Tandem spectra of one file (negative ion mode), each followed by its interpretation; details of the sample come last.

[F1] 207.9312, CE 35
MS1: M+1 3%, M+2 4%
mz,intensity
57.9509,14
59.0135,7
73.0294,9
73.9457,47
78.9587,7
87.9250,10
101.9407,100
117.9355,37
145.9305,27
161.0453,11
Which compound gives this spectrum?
Likely inorganic or metal-containing ion. It comes off at 4.7 min.

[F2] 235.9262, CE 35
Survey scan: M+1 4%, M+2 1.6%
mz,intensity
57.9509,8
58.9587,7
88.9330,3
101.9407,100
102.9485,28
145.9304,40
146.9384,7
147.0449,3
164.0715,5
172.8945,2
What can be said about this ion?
Likely inorganic or metal-containing ion. It comes off at 4.6 min.

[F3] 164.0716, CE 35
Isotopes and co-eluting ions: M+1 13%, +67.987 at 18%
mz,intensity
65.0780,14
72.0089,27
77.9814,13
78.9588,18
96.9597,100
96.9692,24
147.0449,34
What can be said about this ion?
Tentative composition C9H10NO2-. This scan alone may not settle the call. Some main peaks are unassigned, so the spectrum may be mixed. It comes off at 4.6 min.

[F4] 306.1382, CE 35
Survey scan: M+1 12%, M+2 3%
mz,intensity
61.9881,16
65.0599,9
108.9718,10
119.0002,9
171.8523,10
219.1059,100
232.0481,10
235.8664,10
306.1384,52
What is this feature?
Candidate ion formulas, none certain: C13H24NO5S- (43% of fragment height). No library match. It comes off at 4.6 min.

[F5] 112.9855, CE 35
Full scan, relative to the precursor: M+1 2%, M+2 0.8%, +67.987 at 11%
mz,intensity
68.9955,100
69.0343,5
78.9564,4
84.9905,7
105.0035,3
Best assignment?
Likely Trifluoroacetic acid, O=C(O)C(F)(F)F (C2HF3O2, [M-H]-). Class: Carboxylic acids and derivatives. It comes off at 4.6 min.
Structure candidates for C2HF3O2 [M-H]-, most likely first: Trifluoroacetic acid, O=C(O)C(F)(F)F 81% | none of these 19%
Fragment ions: 84.9905 CF3O- (loss of CO) | 68.9955 CF3- (loss of CO2)

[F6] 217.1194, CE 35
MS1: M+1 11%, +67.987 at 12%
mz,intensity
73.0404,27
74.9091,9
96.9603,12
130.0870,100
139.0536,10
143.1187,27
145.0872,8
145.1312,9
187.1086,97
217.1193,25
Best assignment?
Likely Serylleucine, CC(C)CC(NC(=O)C(N)CO)C(=O)O or a close isomer (C9H18N2O4, [M-H]-). Class: Carboxylic acids and derivatives. It comes off at 4.6 min.
Structure candidates for C9H18N2O4 [M-H]-, most likely first: Serylleucine, CC(C)CC(NC(=O)C(N)CO)C(=O)O 38% | Ser-Ile, CCC(C)C(NC(=O)C(N)CO)C(=O)O 12% | none of these 50%
Fragment ions: 217.1193 precursor | 187.1086 C8H15N2O3- (loss of CH2O) | 145.0872 C7H13O3- (loss of C2H4N2O) | 143.1187 C7H15N2O- (loss of C2H2O3) | 130.0870 C6H12NO2- (loss of C3H5NO2) | 73.0404 C2H5N2O-

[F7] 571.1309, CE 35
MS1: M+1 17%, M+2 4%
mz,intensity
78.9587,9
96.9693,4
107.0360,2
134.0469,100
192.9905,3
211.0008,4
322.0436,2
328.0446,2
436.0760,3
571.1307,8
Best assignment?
[M-H]- of C19H25N8O11P; a weak lead is Nc1ccn(C2OC(COP(=O)(O)OC3C(CO)OC(n4cnc5c(N)ncnc54)C3O)C(O)C2O)c(=O)n1 or something close to it. Class: Pyrimidine nucleotides. It comes off at 4.6 min.
Structure candidates for C19H25N8O11P [M-H]-, most likely first: Nc1ccn(C2OC(COP(=O)(O)OC3C(CO)OC(n4cnc5c(N)ncnc54)C3O)C(O)C2O)c(=O)n1 28% | CpA, Nc1ccn(C2OC(CO)C(OP(=O)(O)OCC3OC(n4cnc5c(N)ncnc54)C(O)C3O)C2O)c(=O)n1 20% | Nc1ccn(C2OC(CO)C(O)C2OP(=O)(O)OCC2OC(n3cnc4c(N)ncnc43)C(O)C2O)c(=O)n1 13% | Nc1ccn(C2OC(COP(=O)(O)OC3C(O)C(CO)OC3n3cnc4c(N)ncnc43)C(O)C2O)c(=O)n1 7% | none of these 32%
Fragment ions: 571.1307 precursor | 134.0469 C5H4N5- | 78.9587 O3P-

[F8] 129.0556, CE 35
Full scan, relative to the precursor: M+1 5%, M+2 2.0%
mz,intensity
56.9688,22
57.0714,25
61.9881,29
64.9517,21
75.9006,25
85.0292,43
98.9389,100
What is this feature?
Tentative composition C6H9O3-. Some main peaks are unassigned, so the spectrum may be mixed. It comes off at 4.7 min.

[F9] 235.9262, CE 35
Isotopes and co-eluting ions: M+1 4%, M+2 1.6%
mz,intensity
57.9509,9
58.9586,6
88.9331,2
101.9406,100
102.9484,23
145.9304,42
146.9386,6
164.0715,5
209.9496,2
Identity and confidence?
Likely inorganic or metal-containing ion. It comes off at 4.7 min.

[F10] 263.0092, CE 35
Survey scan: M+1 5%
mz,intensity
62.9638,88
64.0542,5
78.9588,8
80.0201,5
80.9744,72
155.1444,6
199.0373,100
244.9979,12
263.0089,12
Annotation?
Tentative composition C5H13O8P2-. It comes off at 4.6 min.
Fragment ions: 263.0089 precursor | 244.9979 C5H11O7P2- (loss of H2O) | 80.9744 H2O3P- | 78.9588 O3P-

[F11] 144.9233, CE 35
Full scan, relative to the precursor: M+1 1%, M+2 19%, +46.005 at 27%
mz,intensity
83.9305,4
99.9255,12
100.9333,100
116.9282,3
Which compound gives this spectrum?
Likely inorganic or metal-containing ion. It comes off at 4.7 min.

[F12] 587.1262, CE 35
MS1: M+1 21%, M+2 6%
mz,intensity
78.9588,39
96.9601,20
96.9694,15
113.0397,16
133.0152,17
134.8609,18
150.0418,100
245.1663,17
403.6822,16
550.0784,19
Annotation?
[M-H]- of C19H25N8O12P; a weak lead is Nc1ccn(C2OC(COP(=O)(O)OC3C(CO)OC(n4cnc5c(=O)[nH]c(N)nc54)C3O)C(O)C2O)c(=O)n1 or something close to it. It comes off at 4.7 min.
Structure candidates for C19H25N8O12P [M-H]-, most likely first: Nc1ccn(C2OC(COP(=O)(O)OC3C(CO)OC(n4cnc5c(=O)[nH]c(N)nc54)C3O)C(O)C2O)c(=O)n1 35% | Nc1ccn(C2OC(CO)C(OP(=O)(O)OCC3OC(n4cnc5c(=O)[nH]c(N)nc54)C(O)C3O)C2O)c(=O)n1 10% | N=c1ccn(C2OC(CO)C(O)C2OP(=O)(O)OCC2OC(n3cnc4c(O)nc(=N)[nH]c43)C(O)C2O)c(O)n1 7% | Nc1ccn(C2OC(COP(=O)(O)OCC3OC(n4cnc5c(=O)[nH]c(N)nc54)C(O)C3O)C(O)C2O)c(=O)n1 6% | Nc1ccn(C2OC(COP(=O)(O)OC3C(O)C(CO)OC3n3cnc4c(=O)[nH]c(N)nc43)C(O)C2O)c(=O)n1 6% | none of these 36%
Fragment ions: 245.1663 C15H21N2O- | 150.0418 C5H4N5O- | 113.0397 C9H5- | 96.9694 H2O4P- | 78.9588 O3P-

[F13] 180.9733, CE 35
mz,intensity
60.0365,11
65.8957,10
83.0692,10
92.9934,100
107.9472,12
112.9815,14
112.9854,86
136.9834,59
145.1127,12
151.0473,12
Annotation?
Likely inorganic or metal-containing ion. This scan alone may not settle the call. The spectrum may be mixed. It comes off at 4.6 min.

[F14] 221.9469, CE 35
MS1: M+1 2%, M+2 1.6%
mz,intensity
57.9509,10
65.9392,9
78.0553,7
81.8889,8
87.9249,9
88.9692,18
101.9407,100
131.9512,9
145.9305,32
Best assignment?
Likely inorganic or metal-containing ion. It comes off at 4.6 min.

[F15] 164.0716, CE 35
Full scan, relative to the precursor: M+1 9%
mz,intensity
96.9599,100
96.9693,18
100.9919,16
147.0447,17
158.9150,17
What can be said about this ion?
Tentative composition C9H10NO2-. Some main peaks are unassigned, so the spectrum may be mixed. It comes off at 4.7 min.

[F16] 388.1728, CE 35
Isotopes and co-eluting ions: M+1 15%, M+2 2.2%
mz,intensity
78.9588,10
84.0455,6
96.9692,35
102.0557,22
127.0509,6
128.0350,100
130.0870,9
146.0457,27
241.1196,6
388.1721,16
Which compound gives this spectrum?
[M-H]- of C16H27N3O8; a weak lead is Glu-Leu-Glu, CC(C)CC(NC(=O)C(N)CCC(=O)O)C(=O)NC(CCC(=O)O)C(=O)O or something close to it. It comes off at 4.6 min.
Structure candidates for C16H27N3O8 [M-H]-, most likely first: CC(C)CC(NC(=O)CCC(N)C(=O)O)C(=O)NC(CCC(=O)O)C(=O)O 7% | Glu-Ile-Glu, CCC(C)C(NC(=O)C(N)CCC(=O)O)C(=O)NC(CCC(=O)O)C(=O)O 7% | Glu-Leu-Glu, CC(C)CC(NC(=O)C(N)CCC(=O)O)C(=O)NC(CCC(=O)O)C(=O)O 6% | none of these 80%
Fragment ions: 388.1721 precursor | 241.1196 C11H17N2O4- | 146.0457 C5H8NO4- | 130.0870 C6H12NO2- | 128.0350 C5H6NO3- | 127.0509 C5H7N2O2- | 102.0557 C4H8NO2- | 84.0455 C4H6NO-

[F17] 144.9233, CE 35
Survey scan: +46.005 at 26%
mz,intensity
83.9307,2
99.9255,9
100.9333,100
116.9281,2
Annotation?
Likely inorganic or metal-containing ion. It comes off at 4.6 min.

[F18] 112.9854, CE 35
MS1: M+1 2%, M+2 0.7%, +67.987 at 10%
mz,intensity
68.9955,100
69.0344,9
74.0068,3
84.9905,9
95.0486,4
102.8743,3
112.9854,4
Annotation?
Likely Trifluoroacetic acid, O=C(O)C(F)(F)F (C2HF3O2, [M-H]-). Class: Carboxylic acids and derivatives. It comes off at 4.5 min.
Structure candidates for C2HF3O2 [M-H]-, most likely first: Trifluoroacetic acid, O=C(O)C(F)(F)F 81% | none of these 19%
Fragment ions: 112.9854 precursor | 84.9905 CF3O- (loss of CO) | 68.9955 CF3- (loss of CO2)

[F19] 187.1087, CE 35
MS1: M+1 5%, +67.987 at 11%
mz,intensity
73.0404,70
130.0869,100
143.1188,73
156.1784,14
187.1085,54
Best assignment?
[M-H]- of C8H16N2O3; a weak lead is Gly-Leu, CC(C)CC(NC(=O)CN)C(=O)O or something close to it. Class: Carboxylic acids and derivatives. It comes off at 4.6 min.
Structure candidates for C8H16N2O3 [M-H]-, most likely first: Gly-Leu, CC(C)CC(NC(=O)CN)C(=O)O 59% | Gly-Ile, CCC(C)C(NC(=O)CN)C(=O)O 9% | none of these 32%
Fragment ions: 187.1085 precursor | 143.1188 C7H15N2O- (loss of CO2) | 130.0869 C6H12NO2- (loss of C2H3NO) | 73.0404 C2H5N2O-

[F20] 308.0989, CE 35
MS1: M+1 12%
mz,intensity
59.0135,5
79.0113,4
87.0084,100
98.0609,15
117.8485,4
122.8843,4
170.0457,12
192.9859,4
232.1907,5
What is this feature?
Tentatively N-acetylneuraminate, CC(=O)NC1C(O)CC(O)(C(=O)O)OC1C(O)C(O)CO (C11H19NO9, [M-H]-). Class: Organooxygen compounds. It comes off at 4.6 min.
Structure candidates for C11H19NO9 [M-H]-, most likely first: N-acetylneuraminate, CC(=O)NC1C(O)CC(O)(C(=O)O)OC1C(O)C(O)CO 52% | Aceneuramic acid, CC(=O)NC(C(O)CC(=O)C(=O)O)C(O)C(O)C(O)CO 8% | none of these 40%
Fragment ions: 170.0457 C7H8NO4- | 98.0609 C5H8NO- | 87.0084 C3H3O3- | 59.0135 C2H3O2-

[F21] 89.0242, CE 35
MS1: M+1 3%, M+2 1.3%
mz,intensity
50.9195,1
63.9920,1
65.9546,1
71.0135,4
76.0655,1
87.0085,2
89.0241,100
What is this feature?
Tentatively Dihydroxyacetone, O=C(CO)CO (C3H6O3, [M-H]-). It comes off at 4.5 min.

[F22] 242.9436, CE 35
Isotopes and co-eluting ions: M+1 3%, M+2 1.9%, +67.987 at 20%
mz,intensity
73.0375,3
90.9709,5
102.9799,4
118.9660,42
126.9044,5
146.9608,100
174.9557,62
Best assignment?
Likely inorganic or metal-containing ion. It comes off at 4.5 min.

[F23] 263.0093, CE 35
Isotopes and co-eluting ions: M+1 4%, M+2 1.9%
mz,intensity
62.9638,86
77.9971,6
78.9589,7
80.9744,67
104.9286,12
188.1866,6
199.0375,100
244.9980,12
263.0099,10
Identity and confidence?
Tentative composition C5H13O8P2-. It comes off at 4.6 min.
Fragment ions: 263.0099 precursor | 244.9980 C5H11O7P2- (loss of H2O) | 80.9744 H2O3P- | 78.9589 O3P-

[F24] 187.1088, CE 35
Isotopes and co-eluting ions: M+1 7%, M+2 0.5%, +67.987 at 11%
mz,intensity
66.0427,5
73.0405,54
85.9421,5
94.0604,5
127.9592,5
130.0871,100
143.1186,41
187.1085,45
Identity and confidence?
[M-H]- of C8H16N2O3; a weak lead is Gly-Leu, CC(C)CC(NC(=O)CN)C(=O)O or something close to it. Class: Carboxylic acids and derivatives. It comes off at 4.7 min.
Structure candidates for C8H16N2O3 [M-H]-, most likely first: Gly-Leu, CC(C)CC(NC(=O)CN)C(=O)O 59% | Gly-Ile, CCC(C)C(NC(=O)CN)C(=O)O 9% | none of these 32%
Fragment ions: 187.1085 precursor | 143.1186 C7H15N2O- (loss of CO2) | 130.0871 C6H12NO2- (loss of C2H3NO) | 73.0405 C2H5N2O-

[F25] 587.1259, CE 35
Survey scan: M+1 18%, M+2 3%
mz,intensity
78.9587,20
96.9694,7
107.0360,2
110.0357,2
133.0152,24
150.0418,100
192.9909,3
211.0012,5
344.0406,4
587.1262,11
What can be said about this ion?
[M-H]- of C19H25N8O12P; a weak lead is Nc1ccn(C2OC(COP(=O)(O)OC3C(CO)OC(n4cnc5c(=O)[nH]c(N)nc54)C3O)C(O)C2O)c(=O)n1 or something close to it. It comes off at 4.6 min.
Structure candidates for C19H25N8O12P [M-H]-, most likely first: Nc1ccn(C2OC(COP(=O)(O)OC3C(CO)OC(n4cnc5c(=O)[nH]c(N)nc54)C3O)C(O)C2O)c(=O)n1 42% | Nc1ccn(C2OC(CO)C(OP(=O)(O)OCC3OC(n4cnc5c(=O)[nH]c(N)nc54)C(O)C3O)C2O)c(=O)n1 24% | N=c1ccn(C2OC(CO)C(O)C2OP(=O)(O)OCC2OC(n3cnc4c(O)nc(=N)[nH]c43)C(O)C2O)c(O)n1 8% | Nc1ccn(C2OC(COP(=O)(O)OC3C(O)C(CO)OC3n3cnc4c(=O)[nH]c(N)nc43)C(O)C2O)c(=O)n1 4% | Nc1ccn(C2OC(COP(=O)(O)OCC3OC(n4cnc5c(=O)[nH]c(N)nc54)C(O)C3O)C(O)C2O)c(=O)n1 4% | none of these 18%
Fragment ions: 587.1262 precursor | 150.0418 C5H4N5O- | 96.9694 H2O4P- | 78.9587 O3P-

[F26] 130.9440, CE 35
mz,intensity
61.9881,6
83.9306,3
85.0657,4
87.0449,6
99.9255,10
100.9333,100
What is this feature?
Likely inorganic or metal-containing ion. It comes off at 4.6 min.

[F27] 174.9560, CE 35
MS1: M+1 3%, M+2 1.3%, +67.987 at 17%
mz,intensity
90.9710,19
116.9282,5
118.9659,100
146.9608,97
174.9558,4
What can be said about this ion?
Reads as calcium adduct ion (CaC3H3O6-). It comes off at 4.6 min.

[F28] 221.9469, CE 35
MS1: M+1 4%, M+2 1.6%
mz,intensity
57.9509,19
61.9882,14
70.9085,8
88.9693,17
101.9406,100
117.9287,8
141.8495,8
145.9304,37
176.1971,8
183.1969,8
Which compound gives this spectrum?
Likely inorganic or metal-containing ion. It comes off at 4.7 min.

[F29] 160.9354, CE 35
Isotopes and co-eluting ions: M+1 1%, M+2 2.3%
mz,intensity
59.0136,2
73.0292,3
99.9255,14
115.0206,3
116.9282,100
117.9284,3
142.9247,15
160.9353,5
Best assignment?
Likely inorganic or metal-containing ion. It comes off at 4.6 min.

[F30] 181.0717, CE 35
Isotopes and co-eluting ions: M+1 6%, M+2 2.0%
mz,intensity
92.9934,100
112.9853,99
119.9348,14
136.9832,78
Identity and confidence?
Tentative composition C6H13O6-. Some main peaks are unassigned, so the spectrum may be mixed. It comes off at 4.6 min.

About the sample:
Source: Homo sapiens
Mass spectrometer: Thermo Fusion Tribrid Orbitrap
Preparation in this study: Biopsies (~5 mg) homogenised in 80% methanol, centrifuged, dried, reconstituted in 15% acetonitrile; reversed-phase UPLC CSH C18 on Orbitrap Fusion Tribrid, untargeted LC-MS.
Treatment: none (non-IBD control)
Material: colon biopsy
Clinical group: non-IBD control
Sample: sample source: Biopsy; factor: Control
Title: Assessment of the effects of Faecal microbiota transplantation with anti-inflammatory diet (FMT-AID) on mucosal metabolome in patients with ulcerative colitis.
